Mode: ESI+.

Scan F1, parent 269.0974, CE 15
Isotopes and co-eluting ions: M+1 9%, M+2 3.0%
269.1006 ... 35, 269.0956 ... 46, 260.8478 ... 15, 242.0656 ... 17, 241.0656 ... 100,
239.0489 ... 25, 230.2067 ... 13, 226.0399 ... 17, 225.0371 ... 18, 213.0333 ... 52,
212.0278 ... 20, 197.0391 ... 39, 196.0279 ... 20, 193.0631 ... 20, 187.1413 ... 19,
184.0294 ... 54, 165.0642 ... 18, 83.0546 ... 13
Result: [M+H]+ of C17H16OS; best candidate, uncertain: 2,4-Diethyl-thioxanthen-9-one, CCc1cc(CC)c2sc3ccccc3c(=O)c2c1. Retention 768 s.

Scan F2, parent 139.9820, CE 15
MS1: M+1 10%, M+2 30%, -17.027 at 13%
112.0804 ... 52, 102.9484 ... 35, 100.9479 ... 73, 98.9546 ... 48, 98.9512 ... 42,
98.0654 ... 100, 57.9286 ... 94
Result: Likely inorganic or metal-containing ion. Retention 771 s.

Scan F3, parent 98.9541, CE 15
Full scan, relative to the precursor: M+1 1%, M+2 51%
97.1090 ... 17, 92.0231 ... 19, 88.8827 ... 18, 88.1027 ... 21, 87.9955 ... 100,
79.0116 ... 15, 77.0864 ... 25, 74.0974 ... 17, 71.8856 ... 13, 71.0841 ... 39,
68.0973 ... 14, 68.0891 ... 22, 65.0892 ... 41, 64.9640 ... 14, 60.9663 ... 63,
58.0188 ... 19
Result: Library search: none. No formula scored well. Retention 776 s.

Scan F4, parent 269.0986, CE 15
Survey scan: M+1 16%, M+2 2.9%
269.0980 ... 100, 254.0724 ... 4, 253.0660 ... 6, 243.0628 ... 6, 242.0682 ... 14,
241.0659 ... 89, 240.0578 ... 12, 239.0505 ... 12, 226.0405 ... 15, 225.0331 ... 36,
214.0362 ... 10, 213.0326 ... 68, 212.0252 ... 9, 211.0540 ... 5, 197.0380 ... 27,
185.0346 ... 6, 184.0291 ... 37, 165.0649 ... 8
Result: Best ion formula, uncertain: C17H17OS+. This scan alone may not settle the call. Retention 795 s.

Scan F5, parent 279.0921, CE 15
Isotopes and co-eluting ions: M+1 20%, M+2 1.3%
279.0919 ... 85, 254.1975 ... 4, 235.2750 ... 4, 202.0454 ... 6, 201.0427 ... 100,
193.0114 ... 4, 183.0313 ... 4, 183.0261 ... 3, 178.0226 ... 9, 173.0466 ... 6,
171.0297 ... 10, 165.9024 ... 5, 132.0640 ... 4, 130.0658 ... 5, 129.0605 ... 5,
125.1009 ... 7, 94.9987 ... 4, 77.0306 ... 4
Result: Ion formula C18H16OP+; adduct and structure open. Some main peaks are unassigned, so the spectrum may be mixed. Retention 803 s.

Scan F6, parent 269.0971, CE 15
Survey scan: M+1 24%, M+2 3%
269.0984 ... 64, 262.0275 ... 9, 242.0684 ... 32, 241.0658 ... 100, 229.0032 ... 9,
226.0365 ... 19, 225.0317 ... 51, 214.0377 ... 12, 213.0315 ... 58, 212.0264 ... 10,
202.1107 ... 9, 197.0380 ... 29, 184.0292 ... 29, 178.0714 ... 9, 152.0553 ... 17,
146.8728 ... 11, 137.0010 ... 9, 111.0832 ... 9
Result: Ion formula C17H17OS+; adduct and structure open. This scan alone may not settle the call. Some main peaks are unassigned, so the spectrum may be mixed. Retention 845 s.

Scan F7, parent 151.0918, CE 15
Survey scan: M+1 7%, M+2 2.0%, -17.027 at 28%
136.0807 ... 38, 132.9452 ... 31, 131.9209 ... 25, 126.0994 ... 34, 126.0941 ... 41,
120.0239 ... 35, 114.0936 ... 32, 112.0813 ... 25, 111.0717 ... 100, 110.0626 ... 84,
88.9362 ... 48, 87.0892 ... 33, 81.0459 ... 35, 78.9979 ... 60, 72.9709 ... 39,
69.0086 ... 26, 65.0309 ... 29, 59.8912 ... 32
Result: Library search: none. No formula scored well. Retention 847 s.

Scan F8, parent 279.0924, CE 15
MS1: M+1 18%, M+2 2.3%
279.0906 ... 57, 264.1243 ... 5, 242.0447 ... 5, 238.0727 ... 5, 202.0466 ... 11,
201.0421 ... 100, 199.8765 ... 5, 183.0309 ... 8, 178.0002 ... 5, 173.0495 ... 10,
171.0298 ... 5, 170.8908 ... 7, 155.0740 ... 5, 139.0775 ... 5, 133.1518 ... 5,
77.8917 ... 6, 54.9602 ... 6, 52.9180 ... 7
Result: Ion formula C18H16OP+; adduct and structure open. Some main peaks are unassigned, so the spectrum may be mixed. Retention 867 s.

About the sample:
Mass spectrometer: Waters SYNAPT G2-S
